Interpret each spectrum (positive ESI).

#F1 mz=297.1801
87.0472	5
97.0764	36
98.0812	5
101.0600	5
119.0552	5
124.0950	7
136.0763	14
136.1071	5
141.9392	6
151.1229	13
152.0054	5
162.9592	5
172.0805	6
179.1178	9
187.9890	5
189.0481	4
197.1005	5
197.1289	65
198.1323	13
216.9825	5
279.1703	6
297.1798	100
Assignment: Best ion formula, uncertain: C15H25N2O4+. This scan alone may not settle the call. Confidence 0.72. It comes off at 179 s.
Peaks:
- m/z 97.0764 C5H9N2+
- m/z 101.0600 C5H9O2+ (loss of C10H16N2O2)
- m/z 136.0763 C8H10NO+ (loss of C7H15NO3)
- m/z 151.1229 C9H15N2+ (loss of C6H10O4)
- m/z 179.1178 C10H15N2O+ (loss of C5H10O3)
- m/z 197.1289 C10H17N2O2+ (loss of C5H8O2)
- m/z 279.1703 C15H23N2O3+ (loss of H2O)
- m/z 297.1798 C15H25N2O4+ precursor

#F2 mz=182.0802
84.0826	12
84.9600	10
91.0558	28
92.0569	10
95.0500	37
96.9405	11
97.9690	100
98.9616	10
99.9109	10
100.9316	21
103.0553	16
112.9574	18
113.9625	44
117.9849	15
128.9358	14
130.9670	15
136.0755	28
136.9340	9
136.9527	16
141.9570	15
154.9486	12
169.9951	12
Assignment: Best ion formula, uncertain: C9H12NO3+. Some main peaks are unassigned, so the spectrum may be mixed. It comes off at 30 s.

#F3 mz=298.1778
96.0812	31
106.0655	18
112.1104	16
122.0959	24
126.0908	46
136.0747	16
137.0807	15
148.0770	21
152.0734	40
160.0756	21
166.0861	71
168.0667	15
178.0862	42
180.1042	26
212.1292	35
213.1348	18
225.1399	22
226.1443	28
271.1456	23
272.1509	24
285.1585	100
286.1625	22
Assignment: Small ions: 106.0655 C7H8N+, 96.0812 C6H10N+. Formula: undetermined. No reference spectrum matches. It comes off at 266 s.

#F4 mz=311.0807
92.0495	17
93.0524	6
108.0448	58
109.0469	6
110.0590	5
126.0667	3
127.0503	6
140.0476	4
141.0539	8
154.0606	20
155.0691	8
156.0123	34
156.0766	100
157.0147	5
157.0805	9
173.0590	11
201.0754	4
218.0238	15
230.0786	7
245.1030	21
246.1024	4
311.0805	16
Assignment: [M+H]+ of C12H14N4O4S, probably Sulfadimethoxine, COc1cc(NS(=O)(=O)c2ccc(N)cc2)nc(OC)n1. Likely class: Benzene and substituted derivatives. Confidence 0.77. It comes off at 259 s.
Peaks:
- m/z 92.0495 C6H6N+ (piece *c1ccc(N)cc1)
- m/z 108.0448 C6H6NO+
- m/z 127.0503 C5H7N2O2+ (loss of C7H8N2O2S)
- m/z 141.0539 C7H9O3+ (loss of C5H6N4OS)
- m/z 154.0606 C6H8N3O2+ (piece *Nc1cc(OC)nc(OC)n1)
- m/z 156.0123 C6H6NO2S+ (piece *S(=O)(=O)c1ccc(N)cc1)
- m/z 156.0766 C6H10N3O2+ (piece *Nc1cc(OC)nc(OC)n1)
- m/z 218.0238 C6H8N3O4S+ (piece *S(=O)(=O)Nc1cc(OC)nc(OC)n1)
- m/z 245.1030 C12H13N4O2+ (loss of H2O2S)
- m/z 311.0805 C12H15N4O4S+ precursor
Chance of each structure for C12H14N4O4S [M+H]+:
- Sulfadimethoxine, COc1cc(NS(=O)(=O)c2ccc(N)cc2)nc(OC)n1: 77%
- sulphamoprine, COc1cc(OC)nc(NS(=O)(=O)c2ccc(N)cc2)n1: 9%
- Sulfadoxine, COc1ncnc(NS(=O)(=O)c2ccc(N)cc2)c1OC: 5%
- not listed: 9%

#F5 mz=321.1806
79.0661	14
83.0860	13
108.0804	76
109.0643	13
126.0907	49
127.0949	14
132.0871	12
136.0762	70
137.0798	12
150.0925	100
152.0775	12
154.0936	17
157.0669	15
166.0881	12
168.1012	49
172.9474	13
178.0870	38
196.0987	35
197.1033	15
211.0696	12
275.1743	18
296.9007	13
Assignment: Likely formula C17H24N2O4 ([M+H]+, ion C17H25N2O4+). Confidence 0.80. It comes off at 256 s.
Peaks:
- m/z 83.0860 C6H11+
- m/z 108.0804 C7H10N+
- m/z 109.0643 C7H9O+
- m/z 126.0907 C7H12NO+ (loss of C10H13NO3)
- m/z 136.0762 C8H10NO+ (loss of C9H15NO3)
- m/z 150.0925 C9H12NO+ (loss of C8H13NO3)
- m/z 168.1012 C9H14NO2+ (loss of C8H11NO2)
- m/z 178.0870 C10H12NO2+ (loss of C7H13NO2)
- m/z 275.1743 C16H23N2O2+ (loss of CH2O2)

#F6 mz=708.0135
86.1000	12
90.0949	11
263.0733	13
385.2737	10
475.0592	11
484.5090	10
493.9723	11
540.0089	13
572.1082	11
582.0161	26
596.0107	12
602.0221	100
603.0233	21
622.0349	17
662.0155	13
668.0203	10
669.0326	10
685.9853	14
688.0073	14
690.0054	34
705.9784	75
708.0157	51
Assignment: Neutral losses: H2O to 690.0054, HF to 688.0073. Formula: undetermined. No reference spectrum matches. It comes off at 16 s.

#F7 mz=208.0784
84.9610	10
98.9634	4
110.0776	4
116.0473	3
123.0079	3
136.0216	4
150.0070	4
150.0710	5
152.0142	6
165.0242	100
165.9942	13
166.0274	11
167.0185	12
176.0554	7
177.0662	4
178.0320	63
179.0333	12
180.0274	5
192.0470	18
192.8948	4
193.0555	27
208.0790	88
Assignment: Likely formula C11H13NOS ([M+H]+, ion C11H14NOS+). This scan alone may not settle the call. Confidence 0.78. It comes off at 328 s.
Peaks:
- m/z 136.0216 C7H6NS+ (loss of C4H8O)
- m/z 178.0320 C9H8NOS+ (loss of C2H6)
- m/z 192.0470 C10H10NOS+ (loss of CH4)
- m/z 208.0790 C11H14NOS+ precursor

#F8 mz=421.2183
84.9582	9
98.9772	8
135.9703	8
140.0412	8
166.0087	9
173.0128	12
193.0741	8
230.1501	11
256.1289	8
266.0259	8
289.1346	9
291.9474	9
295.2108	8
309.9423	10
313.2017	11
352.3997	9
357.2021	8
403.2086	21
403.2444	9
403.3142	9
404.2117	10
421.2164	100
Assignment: Best ion formula, uncertain: C21H34NaO7+. This scan alone may not settle the call. It comes off at 176 s.

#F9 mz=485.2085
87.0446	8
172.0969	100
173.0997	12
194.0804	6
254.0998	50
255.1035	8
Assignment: Best ion formula, uncertain: C20H34N2NaO10+. Confidence 0.89. It comes off at 187 s.
Peaks:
- m/z 87.0446 C4H7O2+
- m/z 172.0969 C8H14NO3+
- m/z 254.0998 C10H17NNaO5+

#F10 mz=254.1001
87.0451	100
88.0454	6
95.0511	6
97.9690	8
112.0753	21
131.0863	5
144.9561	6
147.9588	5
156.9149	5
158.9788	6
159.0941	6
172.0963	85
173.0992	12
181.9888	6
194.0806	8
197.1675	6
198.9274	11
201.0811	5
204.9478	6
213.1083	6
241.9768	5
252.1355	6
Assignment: Likely formula C10H17NO5 ([M+Na]+, ion C10H17NNaO5+). Another ion of the same compound would help confirm this. Confidence 0.76. It comes off at 187 s.
Peaks:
- m/z 87.0451 C4H7O2+ (loss of C6H10NNaO3)
- m/z 112.0753 C6H10NO+ (loss of C4H7NaO4)
- m/z 131.0863 C10H11+ (loss of H6NNaO5)
- m/z 172.0963 C8H14NO3+ (loss of C2H3NaO2)
- m/z 194.0806 C10H12NO3+ (loss of H5NaO2)

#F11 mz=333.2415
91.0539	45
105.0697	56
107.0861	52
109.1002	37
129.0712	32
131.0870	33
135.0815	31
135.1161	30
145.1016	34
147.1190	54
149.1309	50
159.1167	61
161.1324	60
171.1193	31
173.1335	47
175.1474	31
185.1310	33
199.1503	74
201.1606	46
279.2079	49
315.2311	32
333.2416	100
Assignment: Ion formula C21H33O3+; adduct and structure open. Likely class: Steroids and steroid derivatives. Confidence 1.00. It comes off at 287 s.
Peaks:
- m/z 91.0539 C7H7+
- m/z 105.0697 C8H9+
- m/z 107.0861 C8H11+
- m/z 109.1002 C8H13+
- m/z 129.0712 C10H9+
- m/z 135.0815 C9H11O+ (loss of C12H22O2)
- m/z 135.1161 C10H15+ (loss of C11H18O3)
- m/z 145.1016 C11H13+ (loss of C10H20O3)
- m/z 159.1167 C12H15+ (loss of C9H18O3)
- m/z 161.1324 C12H17+ (loss of C9H16O3)
- m/z 173.1335 C13H17+ (loss of C8H16O3)
- m/z 175.1474 C13H19+ (loss of C8H14O3)
- m/z 185.1310 C14H17+ (loss of C7H16O3)
- m/z 315.2311 C21H31O2+ (loss of H2O)
- m/z 333.2416 C21H33O3+ precursor
Chance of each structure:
- Tetrahydrocorticosterone, CC12CC(O)C3C(CCC4CC(O)CCC43C)C1CCC2C(=O)CO as [M+H-H2O]+: 30%
- 5beta-dihydrodeoxycorticosterone, CC12CCC(=O)CC1CCC1C2CCC2(C)C(C(=O)CO)CCC12 as [M+H]+: 12%
- Alfaxalone, CC(=O)C1CCC2C3CCC4CC(O)CCC4(C)C3C(=O)CC12C as [M+H]+: 11%
- Tetrahydrodeoxycortisol, CC12CCC(O)CC1CCC1C2CCC2(C)C1CCC2(O)C(=O)CO as [M+H-H2O]+: 6%
- C#CC1(O)C(O)CC2C3CCC4CC(O)CCC4(C)C3CCC21C as [M+H]+: 3%
- not listed: 38%

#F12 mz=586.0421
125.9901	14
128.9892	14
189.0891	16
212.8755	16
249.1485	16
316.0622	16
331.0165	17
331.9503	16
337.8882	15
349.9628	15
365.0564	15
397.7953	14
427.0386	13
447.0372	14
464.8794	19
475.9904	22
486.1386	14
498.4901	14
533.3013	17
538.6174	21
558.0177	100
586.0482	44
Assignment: Formula candidates: C15H23N3NaO16P2+ (67% of fragment height). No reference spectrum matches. It comes off at 163 s.

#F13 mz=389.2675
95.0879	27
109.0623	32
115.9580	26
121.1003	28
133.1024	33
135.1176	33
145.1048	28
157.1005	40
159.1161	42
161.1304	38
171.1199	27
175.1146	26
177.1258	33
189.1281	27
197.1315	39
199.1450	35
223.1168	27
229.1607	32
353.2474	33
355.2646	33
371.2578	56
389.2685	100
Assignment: Ion formula C24H37O4+; adduct and structure open. It comes off at 327 s.

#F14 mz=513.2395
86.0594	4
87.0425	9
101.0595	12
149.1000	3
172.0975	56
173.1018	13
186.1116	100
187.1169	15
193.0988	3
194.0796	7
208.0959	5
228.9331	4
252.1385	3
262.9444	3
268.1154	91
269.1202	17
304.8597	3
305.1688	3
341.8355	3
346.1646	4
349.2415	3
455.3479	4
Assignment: Best ion formula, uncertain: C22H38N2NaO10+. Confidence 0.78. It comes off at 221 s.
Peaks:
- m/z 101.0595 C5H9O2+
- m/z 172.0975 C8H14NO3+
- m/z 268.1154 C11H19NNaO5+

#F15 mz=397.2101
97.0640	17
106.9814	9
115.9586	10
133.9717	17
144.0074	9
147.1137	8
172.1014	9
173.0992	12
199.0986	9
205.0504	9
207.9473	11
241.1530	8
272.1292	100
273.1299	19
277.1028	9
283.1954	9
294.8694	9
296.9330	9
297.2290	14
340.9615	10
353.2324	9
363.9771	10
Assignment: Likely formula C23H28N2O4 ([M+H]+, ion C23H29N2O4+). This scan alone may not settle the call. Confidence 0.72. It comes off at 299 s.
Peaks:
- m/z 97.0640 C6H9O+
- m/z 147.1137 C6H15N2O2+
- m/z 205.0504 C11H9O4+ (loss of C12H20N2)
- m/z 241.1530 C12H21N2O3+ (loss of C11H8O)
- m/z 272.1292 C16H18NO3+ (loss of C7H11NO)

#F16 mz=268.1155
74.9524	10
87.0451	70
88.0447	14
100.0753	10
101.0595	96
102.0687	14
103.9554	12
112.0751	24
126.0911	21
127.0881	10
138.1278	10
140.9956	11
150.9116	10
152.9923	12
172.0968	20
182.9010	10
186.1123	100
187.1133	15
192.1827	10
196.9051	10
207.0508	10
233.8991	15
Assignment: Best ion formula, uncertain: C11H19NNaO5+. Another ion of the same compound would help confirm this. Confidence 0.77. It comes off at 217 s.
Peaks:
- m/z 87.0451 C4H7O2+ (loss of C7H12NNaO3)
- m/z 100.0753 C5H10NO+ (loss of C6H9NaO4)
- m/z 101.0595 C5H9O2+ (loss of C6H10NNaO3)
- m/z 112.0751 C6H10NO+ (loss of C5H9NaO4)
- m/z 126.0911 C7H12NO+ (loss of C4H7NaO4)
- m/z 138.1278 C9H16N+ (loss of C2H3NaO5)
- m/z 172.0968 C8H14NO3+ (loss of C3H5NaO2)
- m/z 186.1123 C9H16NO3+ (loss of C2H3NaO2)

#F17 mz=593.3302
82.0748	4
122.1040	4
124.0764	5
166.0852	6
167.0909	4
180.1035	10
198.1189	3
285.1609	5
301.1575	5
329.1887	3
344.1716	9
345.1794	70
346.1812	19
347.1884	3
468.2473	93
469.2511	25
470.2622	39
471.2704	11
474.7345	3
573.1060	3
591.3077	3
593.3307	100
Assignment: Tentatively Urobilinogen, CCC1=C(C)C(Cc2[nH]c(Cc3[nH]c(CC4NC(=O)C(C)=C4CC)c(C)c3CCC(=O)O)c(CCC(=O)O)c2C)NC1=O (C33H44N4O6, [M+H]+). Likely class: Tetrapyrroles and derivatives. Confidence 0.56. It comes off at 261 s.
Peaks:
- m/z 124.0764 C7H10NO+
- m/z 167.0909 C6H15O5+
- m/z 285.1609 C17H21N2O2+
- m/z 301.1575 C22H21O+
- m/z 468.2473 C26H34N3O5+ (loss of C7H11NO)
- m/z 470.2622 C26H36N3O5+ (loss of C7H9NO)
- m/z 471.2704 C28H39O6+ (loss of C5H6N4)
- m/z 593.3307 C33H45N4O6+ precursor
Chance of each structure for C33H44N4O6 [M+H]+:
- Urobilinogen, CCC1=C(C)C(Cc2[nH]c(Cc3[nH]c(CC4NC(=O)C(C)=C4CC)c(C)c3CCC(=O)O)c(CCC(=O)O)c2C)NC1=O: 56%
- CCC=C(C)C(Cc1[nH]c(C=C2N=C(CC3NC(=O)C(C)=C3CC)C(C)=C2CCC(=O)O)c(CCC(=O)O)c1C)NC=O: 4%
- CCC1=C(C)C(Cc2[nH]c(Cc3[nH]c(CC4NC(=O)C(CC)=C4C)c(C)c3CCC(=O)O)c(CCC(=O)O)c2C)NC1=O: 4%
- not listed: 36%

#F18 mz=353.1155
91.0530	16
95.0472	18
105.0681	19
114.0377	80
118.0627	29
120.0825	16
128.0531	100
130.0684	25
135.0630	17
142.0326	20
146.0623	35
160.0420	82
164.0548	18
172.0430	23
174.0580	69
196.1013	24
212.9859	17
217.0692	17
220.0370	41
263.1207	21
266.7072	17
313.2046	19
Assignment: Tentatively Benzylpenicilloic acid, CC1(C)SC(C(NC(=O)Cc2ccccc2)C(=O)O)NC1C(=O)O (C16H20N2O5S, [M+H]+). Likely class: Carboxylic acids and derivatives. This scan alone may not settle the call. Confidence 0.60. It comes off at 224 s.
Peaks:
- m/z 91.0530 C7H7+
- m/z 114.0377 C5H8NS+
- m/z 128.0531 C6H10NS+
- m/z 130.0684 C6H12NS+
- m/z 142.0326 C6H8NOS+
- m/z 146.0623 C6H12NOS+
- m/z 160.0420 C6H10NO2S+ (loss of C10H11NO3)
- m/z 164.0548 C5H10NO5+ (loss of C11H11NS)
- m/z 172.0430 C7H10NO2S+ (loss of C9H11NO3)
- m/z 174.0580 C7H12NO2S+ (loss of C9H9NO3)
- m/z 212.9859 C8H5O5S+ (loss of C8H16N2)
- m/z 217.0692 C13H13OS+ (loss of C3H8N2O4)
- m/z 263.1207 C14H19N2OS+ (loss of C2H2O4)
Chance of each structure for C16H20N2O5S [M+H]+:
- Benzylpenicilloic acid, CC1(C)SC(C(NC(=O)Cc2ccccc2)C(=O)O)NC1C(=O)O: 60%
- CC1(C)C(C(=O)O)N2C(=O)C(NC(=O)Cc3ccccc3)C2[SH]1O: 6%
- not listed: 34%

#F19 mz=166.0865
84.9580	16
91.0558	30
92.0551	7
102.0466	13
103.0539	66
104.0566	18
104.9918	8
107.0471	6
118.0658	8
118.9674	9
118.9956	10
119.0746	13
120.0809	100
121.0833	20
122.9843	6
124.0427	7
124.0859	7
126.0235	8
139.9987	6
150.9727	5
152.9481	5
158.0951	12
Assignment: Likely formula C9H11NO2 ([M+H]+, ion C9H12NO2+). Confidence 0.88. It comes off at 47 s.
Peaks:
- m/z 103.0539 C8H7+ (loss of CH5NO2)
- m/z 118.0658 C8H8N+ (loss of CH4O2)
- m/z 120.0809 C8H10N+ (loss of CH2O2)
Chance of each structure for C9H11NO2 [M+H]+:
- Phenylalanine, NC(Cc1ccccc1)C(=O)O: 11%
- not listed: 89%

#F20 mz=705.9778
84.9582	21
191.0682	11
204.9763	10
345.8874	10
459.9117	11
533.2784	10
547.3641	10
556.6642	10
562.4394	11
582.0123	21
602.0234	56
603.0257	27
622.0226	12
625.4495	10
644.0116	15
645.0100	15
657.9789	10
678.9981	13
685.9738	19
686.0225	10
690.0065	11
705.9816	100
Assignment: Neutral losses: HF to 685.9738, CH4S to 657.9789. Formula: undetermined. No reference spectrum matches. It comes off at 102 s.

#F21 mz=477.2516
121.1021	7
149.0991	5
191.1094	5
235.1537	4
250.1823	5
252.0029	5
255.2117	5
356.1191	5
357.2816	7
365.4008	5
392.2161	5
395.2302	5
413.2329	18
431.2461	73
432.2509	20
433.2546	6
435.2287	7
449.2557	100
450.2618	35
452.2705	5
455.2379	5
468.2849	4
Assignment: Neutral losses: CO to 449.2557, CH2O2 to 431.2461. Small ions: 121.1021 C9H13+. Formula: undetermined. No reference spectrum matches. It comes off at 340 s.

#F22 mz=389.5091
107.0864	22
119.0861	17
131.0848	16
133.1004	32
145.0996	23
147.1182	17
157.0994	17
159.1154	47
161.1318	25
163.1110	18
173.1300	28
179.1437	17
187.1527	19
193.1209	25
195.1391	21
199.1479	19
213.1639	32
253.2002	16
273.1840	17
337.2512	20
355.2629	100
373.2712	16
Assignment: Small ions: 119.0861 C9H11+, 107.0864 C8H11+. Formula: undetermined. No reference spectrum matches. It comes off at 301 s.

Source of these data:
Listed for the study as a whole: Homo sapiens, Rattus norvegicus
Acquired on: maXis
Preparation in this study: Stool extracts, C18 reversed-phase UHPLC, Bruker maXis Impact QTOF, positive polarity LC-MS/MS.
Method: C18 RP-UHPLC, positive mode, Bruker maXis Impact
Material: stool
Data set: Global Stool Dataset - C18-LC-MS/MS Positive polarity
